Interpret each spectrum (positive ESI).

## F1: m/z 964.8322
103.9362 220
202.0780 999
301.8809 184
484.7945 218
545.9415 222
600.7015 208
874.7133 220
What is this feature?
Tentative composition C62H110NO6+. tR 670 s. Collision energy 23.

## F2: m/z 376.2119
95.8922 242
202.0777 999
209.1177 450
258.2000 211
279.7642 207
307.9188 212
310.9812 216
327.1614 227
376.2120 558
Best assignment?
Tentatively Bisphenol A (2,3-dihydroxypropyl) glycidyl ether, CC(C)(c1ccc(OCC(O)CO)cc1)c1ccc(OCC2CO2)cc1 (C21H26O5, [M+NH4]+). This scan alone may not settle the call. (p = 0.55). tR 673 s. Collision energy 23.
Candidates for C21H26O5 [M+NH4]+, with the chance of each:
- Bisphenol A (2,3-dihydroxypropyl) glycidyl ether, CC(C)(c1ccc(OCC(O)CO)cc1)c1ccc(OCC2CO2)cc1: 0.55
- other: 0.45
Peak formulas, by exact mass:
- 376.2120 = precursor
- 209.1177 = C12H17O3+
- 202.0777 = C16H10+•

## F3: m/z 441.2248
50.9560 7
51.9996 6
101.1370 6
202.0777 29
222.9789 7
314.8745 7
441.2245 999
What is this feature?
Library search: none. Ranked ion formulas (unconfirmed): C19H38O9P+ 0.30. tR 667 s. Collision energy 23.

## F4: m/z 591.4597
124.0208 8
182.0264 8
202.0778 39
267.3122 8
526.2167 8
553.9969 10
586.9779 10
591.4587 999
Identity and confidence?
Composition C34H64NaO6+; not identified further. Another ion of the same compound would help confirm this. tR 668 s. Collision energy 23.

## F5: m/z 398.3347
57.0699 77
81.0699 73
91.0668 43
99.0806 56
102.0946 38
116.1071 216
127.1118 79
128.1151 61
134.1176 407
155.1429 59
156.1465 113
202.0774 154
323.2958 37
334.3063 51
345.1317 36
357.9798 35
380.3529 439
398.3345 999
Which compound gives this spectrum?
Composition C24H45O4+; not identified further. The selected precursor is its M+1 isotope peak. tR 661 s. Collision energy 23.

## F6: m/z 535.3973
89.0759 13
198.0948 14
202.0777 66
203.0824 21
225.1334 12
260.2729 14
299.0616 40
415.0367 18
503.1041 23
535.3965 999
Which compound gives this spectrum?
Tentative composition C30H56NaO6+. Another ion of the same compound would help confirm this. tR 672 s. Collision energy 23.

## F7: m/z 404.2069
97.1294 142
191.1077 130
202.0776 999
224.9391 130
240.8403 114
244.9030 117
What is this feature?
Tentative composition C22H30NO6+. This scan alone may not settle the call. (p = 0.83). tR 671 s. Collision energy 23.
Candidates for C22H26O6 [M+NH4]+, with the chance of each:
- Tofogliflozin, CCc1ccc(Cc2ccc3c(c2)C2(OC3)OC(CO)C(O)C(O)C2O)cc1: 0.38
- other: 0.62
Peak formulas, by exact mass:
- 202.0776 = C16H10+•

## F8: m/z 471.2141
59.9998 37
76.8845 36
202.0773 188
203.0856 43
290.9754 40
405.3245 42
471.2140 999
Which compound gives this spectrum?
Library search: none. Ranked ion formulas (unconfirmed): C23H36O8P+ 0.29; C28H32NaO5+ 0.09. tR 674 s. Collision energy 23.

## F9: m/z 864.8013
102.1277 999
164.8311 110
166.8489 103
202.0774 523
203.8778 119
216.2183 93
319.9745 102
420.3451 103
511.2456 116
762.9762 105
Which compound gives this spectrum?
Tentative composition C54H106NO6+. tR 670 s. Collision energy 23.

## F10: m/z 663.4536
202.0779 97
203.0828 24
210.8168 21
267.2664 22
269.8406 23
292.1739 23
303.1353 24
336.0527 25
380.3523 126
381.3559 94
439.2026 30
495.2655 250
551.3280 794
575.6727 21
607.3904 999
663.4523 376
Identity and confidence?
[M+H]+ of C42H63O4P, probably Tris(2,4-di-tert-butylphenyl)phosphate, CC(C)(C)c1ccc(OP(=O)(Oc2ccc(C(C)(C)C)cc2C(C)(C)C)Oc2ccc(C(C)(C)C)cc2C(C)(C)C)c(C(C)(C)C)c1. Class: Organic phosphoric acids and derivatives. (p = 0.77). tR 665 s. Collision energy 23.
Candidates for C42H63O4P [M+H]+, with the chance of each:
- Tris(2,4-di-tert-butylphenyl)phosphate, CC(C)(C)c1ccc(OP(=O)(Oc2ccc(C(C)(C)C)cc2C(C)(C)C)Oc2ccc(C(C)(C)C)cc2C(C)(C)C)c(C(C)(C)C)c1: 0.77
- other: 0.23
Peak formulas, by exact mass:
- 663.4523 = precursor
- 607.3904 = C38H56O4P+
- 551.3280 = C34H48O4P+
- 495.2655 = C30H40O4P+

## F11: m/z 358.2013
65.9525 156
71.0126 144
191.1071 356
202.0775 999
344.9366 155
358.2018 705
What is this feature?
Tentative composition C21H28NO4+. This scan alone may not settle the call. tR 662 s. Collision energy 23.

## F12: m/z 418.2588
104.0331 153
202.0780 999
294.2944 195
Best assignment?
Tentative composition C24H36NO5+. Another ion of the same compound would help confirm this. (p = 0.63). tR 669 s. Collision energy 23.
Peak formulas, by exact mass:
- 202.0780 = C16H10+•

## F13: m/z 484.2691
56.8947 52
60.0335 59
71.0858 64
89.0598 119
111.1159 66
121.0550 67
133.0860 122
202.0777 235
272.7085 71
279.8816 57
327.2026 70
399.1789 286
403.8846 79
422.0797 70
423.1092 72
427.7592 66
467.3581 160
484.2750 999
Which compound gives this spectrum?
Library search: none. No confident formula. tR 666 s. Collision energy 23.

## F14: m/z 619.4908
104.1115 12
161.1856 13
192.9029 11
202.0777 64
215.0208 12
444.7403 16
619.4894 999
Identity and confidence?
Composition C36H68NaO6+; not identified further. Another ion of the same compound would help confirm this. tR 669 s. Collision energy 23.

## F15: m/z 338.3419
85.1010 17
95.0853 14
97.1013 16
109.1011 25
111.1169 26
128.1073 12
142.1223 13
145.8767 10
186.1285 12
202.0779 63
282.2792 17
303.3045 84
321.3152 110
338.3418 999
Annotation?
Tentatively the lipid FA 22:1 amide (C22H43NO, [M+H]+). (p = 0.52). tR 667 s. Collision energy 23.
Peak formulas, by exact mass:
- 338.3418 = precursor
- 321.3152 = C22H41O+
- 303.3045 = C22H39+
- 282.2792 = C18H36NO+
- 142.1223 = C8H16NO+
- 128.1073 = C7H14NO+
- 111.1169 = C8H15+
- 109.1011 = C8H13+
- 97.1013 = C7H13+
- 95.0853 = C7H11+
- 85.1010 = C6H13+

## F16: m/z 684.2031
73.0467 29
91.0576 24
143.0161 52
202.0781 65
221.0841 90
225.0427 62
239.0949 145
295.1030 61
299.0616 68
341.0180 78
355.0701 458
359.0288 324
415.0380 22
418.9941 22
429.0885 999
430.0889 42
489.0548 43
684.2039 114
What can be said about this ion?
Likely siloxane background ion. (p = 0.95). tR 663 s. Collision energy 23.

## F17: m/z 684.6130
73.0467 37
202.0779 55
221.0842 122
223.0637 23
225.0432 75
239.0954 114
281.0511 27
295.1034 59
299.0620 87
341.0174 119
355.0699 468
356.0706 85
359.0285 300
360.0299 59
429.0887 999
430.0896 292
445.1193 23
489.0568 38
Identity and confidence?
Likely siloxane background ion. (p = 0.95) The spectrum may be mixed. tR 661 s. Collision energy 23.

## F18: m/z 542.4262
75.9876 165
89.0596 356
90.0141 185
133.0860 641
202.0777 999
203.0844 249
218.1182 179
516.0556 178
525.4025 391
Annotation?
Composition C27H60NO9+; not identified further. tR 666 s. Collision energy 23.

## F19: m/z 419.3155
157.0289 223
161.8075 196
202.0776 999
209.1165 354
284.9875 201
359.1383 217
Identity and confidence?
Tentative composition C26H43O4+. tR 671 s. Collision energy 23.

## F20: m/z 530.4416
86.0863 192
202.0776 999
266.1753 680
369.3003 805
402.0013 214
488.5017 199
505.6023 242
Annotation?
Tentative composition C30H60NO6+. tR 661 s. Collision energy 23.

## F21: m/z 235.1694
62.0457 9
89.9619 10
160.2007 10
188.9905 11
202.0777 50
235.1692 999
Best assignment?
Tentative composition C15H23O2+. This scan alone may not settle the call. tR 662 s. Collision energy 23.

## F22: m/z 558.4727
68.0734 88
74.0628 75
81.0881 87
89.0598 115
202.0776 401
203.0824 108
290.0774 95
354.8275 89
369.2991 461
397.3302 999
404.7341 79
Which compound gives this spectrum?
C32H64NO6+; most likely C32H60O6 as [M+NH4]+. No structure assigned. (p = 0.97). tR 672 s. Collision energy 23.
Candidates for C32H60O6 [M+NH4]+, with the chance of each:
- 2,2-bis(octanoyloxymethyl)butyl decanoate, CCCCCCCCCC(=O)OCC(CC)(COC(=O)CCCCCCC)COC(=O)CCCCCCC: 0.08
- other: 0.92
Peak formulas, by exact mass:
- 397.3302 = C24H45O4+
- 369.2991 = C22H41O4+

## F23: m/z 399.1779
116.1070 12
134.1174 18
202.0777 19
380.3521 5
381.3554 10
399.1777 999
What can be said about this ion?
Tentative composition C21H28NaO6+. Another ion of the same compound would help confirm this. tR 670 s. Collision energy 23.

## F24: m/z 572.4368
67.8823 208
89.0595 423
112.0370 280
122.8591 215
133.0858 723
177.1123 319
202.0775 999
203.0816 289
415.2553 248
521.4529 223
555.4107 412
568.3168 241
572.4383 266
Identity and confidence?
Composition C28H62NO10+; not identified further. tR 664 s. Collision energy 23.

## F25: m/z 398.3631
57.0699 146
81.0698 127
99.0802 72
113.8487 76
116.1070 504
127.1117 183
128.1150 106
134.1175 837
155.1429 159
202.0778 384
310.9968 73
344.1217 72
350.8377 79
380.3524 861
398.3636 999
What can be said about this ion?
Tentatively the lipid FA 18:1 amide of diisopropanolamine (C24H47NO3, [M+H]+). (p = 0.58) The spectrum may be mixed. tR 665 s. Collision energy 23.
Peak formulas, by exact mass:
- 398.3636 = precursor
- 380.3524 = C24H46NO2+
- 155.1429 = C10H19O+
- 134.1175 = C6H16NO2+
- 127.1117 = C8H15O+
- 116.1070 = C6H14NO+
- 99.0802 = C6H11O+
- 81.0698 = C6H9+
- 57.0699 = C4H9+

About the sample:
Species: Homo sapiens
Mass spectrometer: Thermo Orbitrap Exploris 240
Treatment: HCMV infection (TB40/E-GFP)
Time: 48 hours post infection
Material: cultured fibroblast cells
Strain: HFF-hTERT fibroblasts
This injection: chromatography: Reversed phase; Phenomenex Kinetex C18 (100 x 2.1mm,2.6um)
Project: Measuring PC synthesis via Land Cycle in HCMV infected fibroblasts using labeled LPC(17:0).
